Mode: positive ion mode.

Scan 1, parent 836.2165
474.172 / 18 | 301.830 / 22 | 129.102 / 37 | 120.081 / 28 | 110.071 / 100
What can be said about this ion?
Fragments with one fitting formula: 129.102 C6H13N2O+, 110.071 C5H8N3+. Often a marker: 110.071 (histidine immonium); isomers are possible. Observed at 926 s. CE 50.

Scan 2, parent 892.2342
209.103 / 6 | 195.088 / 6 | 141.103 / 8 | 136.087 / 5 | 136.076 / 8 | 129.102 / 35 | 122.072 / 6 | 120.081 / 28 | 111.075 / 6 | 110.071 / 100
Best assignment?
Fragments with one fitting formula: 141.103 C7H13N2O+, 136.076 C8H10NO+, 129.102 C6H13N2O+, 122.072 C6H8N3+, 120.081 C8H10N+, 110.071 C5H8N3+. Often a marker: 120.081 (phenylalanine immonium), 110.071 (histidine immonium); isomers are possible. The spectrum may be mixed. Observed at 928 s. CE 50.

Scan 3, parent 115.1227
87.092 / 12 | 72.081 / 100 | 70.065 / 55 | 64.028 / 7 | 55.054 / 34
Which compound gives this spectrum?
Likely formula C6H14N2 ([M+H]+, ion C6H15N2+). (p = 0.73). Observed at 926 s. CE 50.
Structure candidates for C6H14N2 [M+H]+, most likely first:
5% 2,4,5-trimethylimidazolidine, CC1NC(C)C(C)N1
4% 2-methyl-1,3-diazepane, CC1NCCCCN1
4% N'-ethenylbutane-1,4-diamine, C=CNCCCCN
3% 2-(aziridin-1-yl)-2-methylpropan-1-amine, CC(C)(CN)N1CC1
84% other
Annotated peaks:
87.092 = C4H11N2+ (loss of C2H4)
72.081 = C4H10N+ (loss of C2H5N)
70.065 = C4H8N+ (loss of C2H7N)
55.054 = C4H7+ (loss of C2H8N2)

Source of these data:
Sample origin: Homo sapiens (uninfected)
Mass spectrometer: Thermo Orbitrap Exploris 240
Dose: 41 µM
Time: 12 h
Material: red blood cells
Health: uninfected
This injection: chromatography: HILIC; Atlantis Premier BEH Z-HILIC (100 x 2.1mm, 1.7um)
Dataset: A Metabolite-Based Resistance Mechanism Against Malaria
